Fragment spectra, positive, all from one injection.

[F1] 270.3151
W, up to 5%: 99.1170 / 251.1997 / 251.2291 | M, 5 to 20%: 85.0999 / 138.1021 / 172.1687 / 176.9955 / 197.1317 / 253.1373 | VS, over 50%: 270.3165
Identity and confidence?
Composition C18H40N+; not identified further. Retention 9.0 min.

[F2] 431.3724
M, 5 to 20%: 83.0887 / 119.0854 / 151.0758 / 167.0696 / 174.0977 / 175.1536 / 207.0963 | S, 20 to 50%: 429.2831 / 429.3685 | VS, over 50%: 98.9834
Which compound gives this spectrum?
Small ions: 151.0758 C9H11O2+, 119.0854 C9H11+. Retention 9.1 min.

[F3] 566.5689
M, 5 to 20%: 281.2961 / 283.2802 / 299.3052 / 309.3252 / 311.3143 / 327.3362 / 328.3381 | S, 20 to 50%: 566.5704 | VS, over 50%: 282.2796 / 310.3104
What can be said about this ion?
[M+H]+ of C36H72N2O2; probably N-[2-(hexadecanoylamino)ethyl]octadecanamide, CCCCCCCCCCCCCCCCCC(=O)NCCNC(=O)CCCCCCCCCCCCCCC or a near isomer. Class: Fatty Acyls. What was isolated is the M+1 isotope of that ion. Confidence 0.74. Retention 9.1 min.

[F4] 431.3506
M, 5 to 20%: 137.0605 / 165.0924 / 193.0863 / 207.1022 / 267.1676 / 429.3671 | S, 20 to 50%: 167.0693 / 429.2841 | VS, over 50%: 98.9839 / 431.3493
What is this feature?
Ion formula probably C28H47O3+. This scan alone may not settle the call. Much of the strong signal is not assigned to this ion. Retention 9.1 min.

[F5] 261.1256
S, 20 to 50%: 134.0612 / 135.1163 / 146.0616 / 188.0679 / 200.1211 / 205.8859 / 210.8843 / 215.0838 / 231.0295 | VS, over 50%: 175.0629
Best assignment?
Losses from the precursor: C2H6O to 215.0838. Small ions: 135.1163 C10H15+. Retention 9.4 min.

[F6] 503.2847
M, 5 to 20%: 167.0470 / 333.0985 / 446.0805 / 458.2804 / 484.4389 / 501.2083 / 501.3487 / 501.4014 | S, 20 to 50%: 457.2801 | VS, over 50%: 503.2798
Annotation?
Losses from the precursor: CH2O2 to 457.2801. Retention 9.4 min.

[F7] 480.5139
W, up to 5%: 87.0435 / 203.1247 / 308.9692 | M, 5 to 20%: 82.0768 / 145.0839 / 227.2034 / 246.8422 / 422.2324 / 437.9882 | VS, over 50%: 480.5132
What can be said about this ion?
Ion formula probably C32H66NO+. This scan alone may not settle the call. Retention 9.4 min.

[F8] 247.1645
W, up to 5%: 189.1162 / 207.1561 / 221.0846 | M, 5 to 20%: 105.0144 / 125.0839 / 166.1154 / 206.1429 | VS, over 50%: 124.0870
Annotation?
Ion formula probably C11H23N2O4+. This scan alone may not settle the call. Confidence 0.77. Retention 9.5 min.

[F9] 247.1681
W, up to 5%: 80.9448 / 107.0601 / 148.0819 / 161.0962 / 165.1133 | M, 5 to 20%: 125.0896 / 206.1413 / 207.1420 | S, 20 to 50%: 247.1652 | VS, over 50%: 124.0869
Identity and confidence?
Composition C12H19N6+; not identified further. This scan alone may not settle the call. Confidence 0.93. Retention 9.5 min.
Peaks: 247.1652: C12H19N6+ (precursor); 165.1133: C8H13N4+ (C4H6N2 lost); 124.0869: C6H10N3+

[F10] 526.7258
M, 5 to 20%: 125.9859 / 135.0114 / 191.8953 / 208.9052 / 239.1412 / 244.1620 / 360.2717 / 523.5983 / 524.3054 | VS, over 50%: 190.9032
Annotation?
Likely inorganic or metal-containing ion. This scan alone may not settle the call. Confidence 0.76. Retention 9.6 min.

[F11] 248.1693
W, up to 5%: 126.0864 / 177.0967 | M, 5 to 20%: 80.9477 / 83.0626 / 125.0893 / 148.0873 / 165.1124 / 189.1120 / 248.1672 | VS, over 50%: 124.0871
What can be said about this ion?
Ion formula probably C12H19N6+. What was isolated is the M+1 isotope of that ion. Confidence 0.89. Retention 9.6 min.

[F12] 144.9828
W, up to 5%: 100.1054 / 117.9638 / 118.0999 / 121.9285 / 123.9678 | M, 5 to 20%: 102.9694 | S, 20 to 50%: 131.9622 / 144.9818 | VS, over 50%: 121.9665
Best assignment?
Likely inorganic or metal-containing ion. Confidence 0.80. Retention 9.6 min.

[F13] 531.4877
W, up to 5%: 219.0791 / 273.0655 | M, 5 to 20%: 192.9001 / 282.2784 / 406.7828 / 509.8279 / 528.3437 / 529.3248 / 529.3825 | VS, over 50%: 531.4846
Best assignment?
Ion formula probably C32H64N2NaO2+. This ion alone may not settle the call. Retention 9.7 min.

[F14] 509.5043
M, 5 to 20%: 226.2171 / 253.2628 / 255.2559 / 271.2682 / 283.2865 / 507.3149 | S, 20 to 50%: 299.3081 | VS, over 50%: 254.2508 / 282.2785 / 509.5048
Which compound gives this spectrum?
Ion formula probably C32H65N2O2+. This scan alone may not settle the call. Retention 9.7 min.

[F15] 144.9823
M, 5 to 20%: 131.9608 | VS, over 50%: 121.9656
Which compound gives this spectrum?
Ion formula probably C2H7ClO3P+. This scan alone may not settle the call. Much of the strong signal is not assigned to this ion. Retention 9.8 min.

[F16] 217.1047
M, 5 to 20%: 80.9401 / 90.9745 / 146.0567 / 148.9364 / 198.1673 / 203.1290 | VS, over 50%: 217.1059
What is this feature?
Likely inorganic or metal-containing ion. This scan alone may not settle the call. Confidence 0.77. Retention 9.9 min.

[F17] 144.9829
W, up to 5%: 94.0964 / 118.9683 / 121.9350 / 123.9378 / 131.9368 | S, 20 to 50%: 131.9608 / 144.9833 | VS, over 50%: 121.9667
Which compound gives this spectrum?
Likely inorganic or metal-containing ion. Confidence 0.80. Retention 10.0 min.

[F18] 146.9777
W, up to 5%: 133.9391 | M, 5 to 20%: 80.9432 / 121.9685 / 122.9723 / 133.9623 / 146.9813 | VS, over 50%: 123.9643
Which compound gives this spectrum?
Likely inorganic or metal-containing ion. Confidence 0.80. Retention 10.1 min.

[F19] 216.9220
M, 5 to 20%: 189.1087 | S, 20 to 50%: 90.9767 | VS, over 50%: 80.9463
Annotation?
Ion formula probably C5H4Cl3O3+. Retention 10.2 min.

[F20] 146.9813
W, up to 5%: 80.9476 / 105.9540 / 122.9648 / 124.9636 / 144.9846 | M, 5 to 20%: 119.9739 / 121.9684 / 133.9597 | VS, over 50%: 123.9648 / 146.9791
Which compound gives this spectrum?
Likely inorganic or metal-containing ion. Confidence 0.80. Retention 10.3 min.

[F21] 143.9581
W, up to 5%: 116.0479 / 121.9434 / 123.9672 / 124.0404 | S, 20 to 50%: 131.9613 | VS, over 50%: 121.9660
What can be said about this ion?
Likely inorganic or metal-containing ion. Confidence 0.80. Retention 10.3 min.

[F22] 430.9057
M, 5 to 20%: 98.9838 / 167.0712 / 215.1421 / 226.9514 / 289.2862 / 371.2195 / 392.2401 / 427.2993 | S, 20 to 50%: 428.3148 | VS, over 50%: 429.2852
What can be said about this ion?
Likely inorganic or metal-containing ion. This scan alone may not settle the call. Confidence 0.77. Retention 10.3 min.

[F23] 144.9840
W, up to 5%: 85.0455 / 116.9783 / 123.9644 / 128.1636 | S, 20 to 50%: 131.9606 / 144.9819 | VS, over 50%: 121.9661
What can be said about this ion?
Ion formula probably C5H2N2NaS+. This scan alone may not settle the call. Much of the strong signal is not assigned to this ion. Retention 10.4 min.

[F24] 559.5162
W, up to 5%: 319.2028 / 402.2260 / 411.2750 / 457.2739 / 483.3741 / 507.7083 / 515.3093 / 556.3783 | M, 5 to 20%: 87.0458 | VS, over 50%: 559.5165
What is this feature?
Ion formula probably C34H68N2NaO2+. This ion alone may not settle the call. Retention 10.4 min.

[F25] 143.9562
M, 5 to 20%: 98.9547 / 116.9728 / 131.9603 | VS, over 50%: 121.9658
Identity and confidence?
Likely inorganic or metal-containing ion. Confidence 0.80. Retention 10.4 min.

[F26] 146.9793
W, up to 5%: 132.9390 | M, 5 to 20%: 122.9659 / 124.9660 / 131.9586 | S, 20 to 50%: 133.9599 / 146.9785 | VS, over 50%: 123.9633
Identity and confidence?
Likely inorganic or metal-containing ion. Confidence 0.80. Retention 10.4 min.

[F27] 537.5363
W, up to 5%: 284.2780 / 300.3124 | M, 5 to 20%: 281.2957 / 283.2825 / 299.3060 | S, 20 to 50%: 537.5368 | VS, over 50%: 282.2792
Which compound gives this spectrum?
Tentatively N-[2-(hexadecanoylamino)ethyl]hexadecanamide, CCCCCCCCCCCCCCCC(=O)NCCNC(=O)CCCCCCCCCCCCCCC or a related isomer (C34H68N2O2, [M+H]+). Class: Fatty Acyls. Confidence 0.68. Retention 10.4 min.
Peaks: 537.5368: C34H69N2O2+ (precursor); 299.3060: C18H39N2O+; 282.2792: C18H36NO+; 281.2957: C18H37N2+
Ranked candidates for C34H68N2O2 [M+H]+: 0.68 N-[2-(hexadecanoylamino)ethyl]hexadecanamide, CCCCCCCCCCCCCCCC(=O)NCCNC(=O)CCCCCCCCCCCCCCC; 0.32 other

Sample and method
Organism: Homo sapiens
MS platform: maXis
Study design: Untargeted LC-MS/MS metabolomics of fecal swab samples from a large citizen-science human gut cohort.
Clinical group: unhealthy (not otherwise specified)
Material: feces
Extract: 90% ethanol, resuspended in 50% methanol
Project: AmericanGut3K dataset
